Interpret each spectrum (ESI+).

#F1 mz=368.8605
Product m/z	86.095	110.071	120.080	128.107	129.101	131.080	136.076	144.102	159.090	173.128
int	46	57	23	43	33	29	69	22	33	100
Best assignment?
Low-mass fragments fit 144.102 C7H14NO2+, 136.076 C8H10NO+, 131.080 C5H11N2O2+, 128.107 C7H14NO+, 120.080 C8H10N+, 110.071 C5H8N3+, 86.095 C5H12N+. Often a marker: 136.076 (tyrosine immonium), 120.080 (phenylalanine immonium), 110.071 (histidine immonium); isomers are possible. Retention time: 206 s.

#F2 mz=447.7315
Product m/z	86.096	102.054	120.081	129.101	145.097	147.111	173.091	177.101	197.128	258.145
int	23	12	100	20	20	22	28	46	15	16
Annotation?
Low-mass fragments fit 173.091 C7H13N2O3+, 147.111 C6H15N2O2+, 120.081 C8H10N+, 102.054 C4H8NO2+, 86.096 C5H12N+. Often a marker: 120.081 (phenylalanine immonium), 86.096 (leucine or isoleucine immonium); isomers are possible. Retention time: 206 s.

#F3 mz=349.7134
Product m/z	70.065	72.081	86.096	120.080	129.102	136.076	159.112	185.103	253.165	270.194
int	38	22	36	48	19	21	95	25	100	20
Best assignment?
Low-mass fragments fit 120.080 C8H10N+, 86.096 C5H12N+, 72.081 C4H10N+, 70.065 C4H8N+. Often a marker: 120.080 (phenylalanine immonium), 86.096 (leucine or isoleucine immonium), 70.065 (proline immonium); isomers are possible. Retention time: 207 s.

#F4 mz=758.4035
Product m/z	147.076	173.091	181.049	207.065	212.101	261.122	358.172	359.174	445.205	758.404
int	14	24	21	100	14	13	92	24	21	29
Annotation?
Low-mass fragments fit 173.091 C7H13N2O3+, 147.076 C5H11N2O3+. Retention time: 207 s.

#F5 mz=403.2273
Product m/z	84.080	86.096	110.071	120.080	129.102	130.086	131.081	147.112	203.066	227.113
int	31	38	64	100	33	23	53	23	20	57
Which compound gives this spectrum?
Low-mass fragments fit 147.112 C6H15N2O2+, 131.081 C5H11N2O2+, 130.086 C6H12NO2+, 120.080 C8H10N+, 86.096 C5H12N+, 84.080 C5H10N+. Often a marker: 120.080 (phenylalanine immonium), 86.096 (leucine or isoleucine immonium), 84.080 (lysine or pipecolate immonium); isomers are possible. Retention time: 208 s.

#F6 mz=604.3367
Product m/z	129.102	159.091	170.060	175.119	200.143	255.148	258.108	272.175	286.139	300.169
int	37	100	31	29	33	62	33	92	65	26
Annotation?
Low-mass fragments fit 159.091 C10H11N2+, 129.102 C6H13N2O+. Often a marker: 159.091 (tryptophan immonium); isomers are possible. Retention time: 209 s.

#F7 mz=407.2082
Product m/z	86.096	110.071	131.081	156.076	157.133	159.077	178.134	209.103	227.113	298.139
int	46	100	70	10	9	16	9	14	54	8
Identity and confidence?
Low-mass fragments fit 131.081 C5H11N2O2+, 110.071 C5H8N3+, 86.096 C5H12N+. Often a marker: 110.071 (histidine immonium), 86.096 (leucine or isoleucine immonium); isomers are possible. Tentative formulas, best first: C23H27N4O3+, score 0.10. Retention time: 210 s.

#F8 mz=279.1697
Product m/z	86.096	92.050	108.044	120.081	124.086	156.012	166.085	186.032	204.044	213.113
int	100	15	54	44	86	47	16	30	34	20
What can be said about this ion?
[M+H]+ of C15H22N2O3; a weak lead is H-Ile-Phe, CCC(C)C(N)C(=O)NC(Cc1ccccc1)C(=O)O or something close to it. Likely class: Carboxylic acids and derivatives. Retention time: 210 s.
Structure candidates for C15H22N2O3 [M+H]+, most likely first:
  H-Ile-Phe, CCC(C)C(N)C(=O)NC(Cc1ccccc1)C(=O)O: 0.27
  H-Leu-Phe-OH, CC(C)CC(N)C(=O)NC(Cc1ccccc1)C(=O)O: 0.07
  none of these: 0.66
Annotated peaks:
  213.113 C14H15NO+•
  166.085 C9H12NO2+
  120.081 C8H10N+
  108.044 C6H6NO+
  92.050 C6H6N+
  86.096 C5H12N+

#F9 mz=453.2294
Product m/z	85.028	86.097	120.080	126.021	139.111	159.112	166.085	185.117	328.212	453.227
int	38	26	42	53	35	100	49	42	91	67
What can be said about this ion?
Low-mass fragments fit 120.080 C8H10N+, 86.097 C5H12N+, 85.028 C4H5O2+. Often a marker: 120.080 (phenylalanine immonium), 86.097 (leucine or isoleucine immonium); isomers are possible. Retention time: 211 s.

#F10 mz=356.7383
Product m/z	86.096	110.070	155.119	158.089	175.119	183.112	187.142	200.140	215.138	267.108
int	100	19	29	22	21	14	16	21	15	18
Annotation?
Low-mass fragments fit 86.096 C5H12N+. Often a marker: 86.096 (leucine or isoleucine immonium); isomers are possible. Retention time: 212 s.

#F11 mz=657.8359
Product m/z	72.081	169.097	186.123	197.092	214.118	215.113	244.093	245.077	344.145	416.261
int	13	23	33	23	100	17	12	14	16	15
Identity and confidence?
Low-mass fragments fit 72.081 C4H10N+. Retention time: 213 s.

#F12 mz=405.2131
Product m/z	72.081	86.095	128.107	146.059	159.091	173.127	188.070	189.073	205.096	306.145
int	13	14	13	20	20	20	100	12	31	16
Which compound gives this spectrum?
[M+H]+ of C20H28N4O5; probably CC(C)C(N)C(=O)NC(C(=O)NC(Cc1c[nH]c2ccccc12)C(=O)O)C(C)O or a near isomer. Retention time: 215 s.
Structure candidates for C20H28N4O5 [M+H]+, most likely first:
  CC(C)C(N)C(=O)NC(C(=O)NC(Cc1c[nH]c2ccccc12)C(=O)O)C(C)O: 0.73
  none of these: 0.27
Annotated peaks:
  205.096 C11H13N2O2+
  188.070 C11H10NO2+
  173.127 C8H17N2O2+
  159.091 C10H11N2+
  146.059 C9H8NO+
  128.107 C7H14NO+
  86.095 C5H12N+
  72.081 C4H10N+

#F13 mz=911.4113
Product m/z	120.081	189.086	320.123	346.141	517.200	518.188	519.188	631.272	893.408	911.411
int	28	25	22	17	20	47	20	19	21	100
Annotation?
Best ion formula, uncertain: C38H59N10O16+. Retention time: 216 s.
Annotated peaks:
  911.411 C38H59N10O16+ (precursor)
  189.086 C7H13N2O4+
  120.081 C8H10N+

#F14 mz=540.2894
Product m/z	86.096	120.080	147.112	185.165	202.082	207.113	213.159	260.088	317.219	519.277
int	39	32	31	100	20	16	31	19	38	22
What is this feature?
Low-mass fragments fit 147.112 C6H15N2O2+, 120.080 C8H10N+, 86.096 C5H12N+. Often a marker: 120.080 (phenylalanine immonium); isomers are possible. Retention time: 217 s.

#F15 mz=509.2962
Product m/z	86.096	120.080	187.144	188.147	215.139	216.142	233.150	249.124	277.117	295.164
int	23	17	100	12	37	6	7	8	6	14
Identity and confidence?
Likely formula C25H40N4O7 ([M+H]+, ion C25H41N4O7+). Retention time: 218 s.
Annotated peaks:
  295.164 C15H23N2O4+
  277.117 C14H17N2O4+
  249.124 C13H17N2O3+
  233.150 C10H21N2O4+
  215.139 C10H19N2O3+
  187.144 C9H19N2O2+
  120.080 C8H10N+
  86.096 C5H12N+

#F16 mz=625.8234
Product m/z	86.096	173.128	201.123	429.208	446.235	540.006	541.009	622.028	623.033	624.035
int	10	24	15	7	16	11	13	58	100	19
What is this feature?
Low-mass fragments fit 86.096 C5H12N+. Retention time: 218 s.

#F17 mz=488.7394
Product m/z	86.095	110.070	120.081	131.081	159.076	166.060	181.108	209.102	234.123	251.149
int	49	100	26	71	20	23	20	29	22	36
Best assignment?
Low-mass fragments fit 159.076 C6H11N2O3+, 131.081 C5H11N2O2+, 120.081 C8H10N+, 110.070 C5H8N3+, 86.095 C5H12N+. Often a marker: 120.081 (phenylalanine immonium), 110.070 (histidine immonium), 86.095 (leucine or isoleucine immonium); isomers are possible. Retention time: 220 s.

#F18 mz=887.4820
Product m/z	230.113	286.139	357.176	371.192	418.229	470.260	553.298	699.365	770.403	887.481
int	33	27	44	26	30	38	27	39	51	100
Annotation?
Best ion formula, uncertain: C38H67N10O14+. Retention time: 220 s.

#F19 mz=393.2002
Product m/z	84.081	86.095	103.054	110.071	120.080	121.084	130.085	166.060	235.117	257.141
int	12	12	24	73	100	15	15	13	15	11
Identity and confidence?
Low-mass fragments fit 120.080 C8H10N+, 110.071 C5H8N3+, 103.054 C8H7+, 86.095 C5H12N+, 84.081 C5H10N+. Often a marker: 120.080 (phenylalanine immonium), 110.071 (histidine immonium); isomers are possible. Tentative formulas, best first: C19H26N6NaO2+, score 0.39. Retention time: 220 s.

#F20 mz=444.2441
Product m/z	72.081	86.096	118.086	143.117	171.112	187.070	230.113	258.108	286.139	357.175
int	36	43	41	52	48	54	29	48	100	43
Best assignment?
Low-mass fragments fit 118.086 C5H12NO2+, 86.096 C5H12N+, 72.081 C4H10N+. Often a marker: 86.096 (leucine or isoleucine immonium); isomers are possible. Retention time: 220 s.

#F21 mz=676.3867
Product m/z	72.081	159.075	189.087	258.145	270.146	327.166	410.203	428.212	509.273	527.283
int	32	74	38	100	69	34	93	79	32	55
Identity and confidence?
Best ion formula, uncertain: C29H54N7O11+. Retention time: 222 s.
Annotated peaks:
  327.166 C14H23N4O5+
  270.146 C13H16N7+
  159.075 C6H11N2O3+
  72.081 C4H10N+

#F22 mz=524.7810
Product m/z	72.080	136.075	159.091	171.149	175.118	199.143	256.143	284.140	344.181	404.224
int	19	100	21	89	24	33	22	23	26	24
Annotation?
Low-mass fragments fit 159.091 C10H11N2+, 72.080 C4H10N+. Often a marker: 159.091 (tryptophan immonium); isomers are possible. Retention time: 223 s.

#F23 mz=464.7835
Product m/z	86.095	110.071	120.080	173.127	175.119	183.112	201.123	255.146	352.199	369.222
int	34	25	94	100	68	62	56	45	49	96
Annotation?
Low-mass fragments fit 120.080 C8H10N+, 86.095 C5H12N+. Often a marker: 120.080 (phenylalanine immonium), 86.095 (leucine or isoleucine immonium); isomers are possible. Retention time: 223 s.

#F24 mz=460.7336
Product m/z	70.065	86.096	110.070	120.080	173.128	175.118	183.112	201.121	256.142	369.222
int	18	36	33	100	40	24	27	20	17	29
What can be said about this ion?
Low-mass fragments fit 120.080 C8H10N+, 110.070 C5H8N3+, 86.096 C5H12N+, 70.065 C4H8N+. Often a marker: 120.080 (phenylalanine immonium), 110.070 (histidine immonium), 86.096 (leucine or isoleucine immonium); isomers are possible. Retention time: 224 s.

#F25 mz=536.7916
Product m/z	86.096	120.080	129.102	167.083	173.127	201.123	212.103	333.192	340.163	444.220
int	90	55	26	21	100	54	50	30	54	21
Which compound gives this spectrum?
Low-mass fragments fit 120.080 C8H10N+, 86.096 C5H12N+. Often a marker: 120.080 (phenylalanine immonium), 86.096 (leucine or isoleucine immonium); isomers are possible. Retention time: 225 s.

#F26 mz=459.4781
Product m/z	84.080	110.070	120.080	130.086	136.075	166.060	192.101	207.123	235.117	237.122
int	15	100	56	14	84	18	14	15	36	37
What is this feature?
Low-mass fragments fit 120.080 C8H10N+, 110.070 C5H8N3+, 84.080 C5H10N+. Often a marker: 120.080 (phenylalanine immonium), 110.070 (histidine immonium); isomers are possible. Retention time: 226 s.

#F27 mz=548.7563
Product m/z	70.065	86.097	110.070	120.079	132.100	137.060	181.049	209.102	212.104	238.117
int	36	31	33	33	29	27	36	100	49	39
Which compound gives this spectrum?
Low-mass fragments fit 110.070 C5H8N3+, 86.097 C5H12N+, 70.065 C4H8N+. Often a marker: 110.070 (histidine immonium), 86.097 (leucine or isoleucine immonium), 70.065 (proline immonium); isomers are possible. Retention time: 226 s.

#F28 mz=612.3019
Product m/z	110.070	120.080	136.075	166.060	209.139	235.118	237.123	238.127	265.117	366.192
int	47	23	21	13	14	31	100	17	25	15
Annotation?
Low-mass fragments fit 120.080 C8H10N+, 110.070 C5H8N3+. Often a marker: 120.080 (phenylalanine immonium), 110.070 (histidine immonium); isomers are possible. Retention time: 227 s.

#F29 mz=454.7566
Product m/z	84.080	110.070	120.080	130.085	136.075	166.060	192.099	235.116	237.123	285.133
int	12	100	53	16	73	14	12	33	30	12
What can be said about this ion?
Low-mass fragments fit 120.080 C8H10N+, 110.070 C5H8N3+, 84.080 C5H10N+. Often a marker: 120.080 (phenylalanine immonium), 110.070 (histidine immonium); isomers are possible. Retention time: 227 s.

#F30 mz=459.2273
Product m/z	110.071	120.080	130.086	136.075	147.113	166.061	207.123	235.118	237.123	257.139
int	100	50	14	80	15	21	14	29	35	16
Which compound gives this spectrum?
Low-mass fragments fit 120.080 C8H10N+, 110.071 C5H8N3+. Often a marker: 120.080 (phenylalanine immonium), 110.071 (histidine immonium); isomers are possible. Retention time: 228 s.

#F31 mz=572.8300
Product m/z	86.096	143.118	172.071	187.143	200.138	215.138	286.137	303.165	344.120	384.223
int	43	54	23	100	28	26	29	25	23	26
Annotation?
Low-mass fragments fit 143.118 C7H15N2O+, 86.096 C5H12N+. Often a marker: 86.096 (leucine or isoleucine immonium); isomers are possible. Retention time: 228 s.

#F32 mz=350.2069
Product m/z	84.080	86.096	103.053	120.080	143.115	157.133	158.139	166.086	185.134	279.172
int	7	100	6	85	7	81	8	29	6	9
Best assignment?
[M+H]+ of C18H27N3O4; a weak lead is Ile-Ala-Phe, CCC(C)C(N)C(=O)NC(C)C(=O)NC(Cc1ccccc1)C(=O)O or something close to it. Likely class: Polypeptides. Retention time: 230 s.
Structure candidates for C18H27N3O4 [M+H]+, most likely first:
  Ile-Ala-Phe, CCC(C)C(N)C(=O)NC(C)C(=O)NC(Cc1ccccc1)C(=O)O: 0.69
  Leu-Ala-Phe, CC(C)CC(N)C(=O)NC(C)C(=O)NC(Cc1ccccc1)C(=O)O: 0.06
  none of these: 0.25
Annotated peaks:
  166.086 C9H12NO2+
  157.133 C8H17N2O+
  120.080 C8H10N+
  86.096 C5H12N+
  84.080 C5H10N+

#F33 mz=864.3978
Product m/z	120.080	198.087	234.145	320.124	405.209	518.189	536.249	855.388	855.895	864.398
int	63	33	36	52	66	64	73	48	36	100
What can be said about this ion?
Low-mass fragments fit 120.080 C8H10N+. Often a marker: 120.080 (phenylalanine immonium); isomers are possible. Retention time: 231 s.

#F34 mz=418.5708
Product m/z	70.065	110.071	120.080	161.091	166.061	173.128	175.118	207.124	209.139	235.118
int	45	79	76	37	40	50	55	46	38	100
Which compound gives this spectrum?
Low-mass fragments fit 161.091 C6H13N2O3+, 120.080 C8H10N+, 70.065 C4H8N+. Often a marker: 120.080 (phenylalanine immonium), 70.065 (proline immonium); isomers are possible. Retention time: 233 s.

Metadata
Sample origin: Acinonyx jubatus
Mass spectrometer: maXis
Study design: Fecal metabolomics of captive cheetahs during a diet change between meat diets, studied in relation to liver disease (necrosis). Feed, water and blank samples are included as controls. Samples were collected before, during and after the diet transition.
Run details: time: Pre-transition; treatment: diet change to new meat diet; method: C18 positive ESI maXis; health: healthy; material: feces
Title: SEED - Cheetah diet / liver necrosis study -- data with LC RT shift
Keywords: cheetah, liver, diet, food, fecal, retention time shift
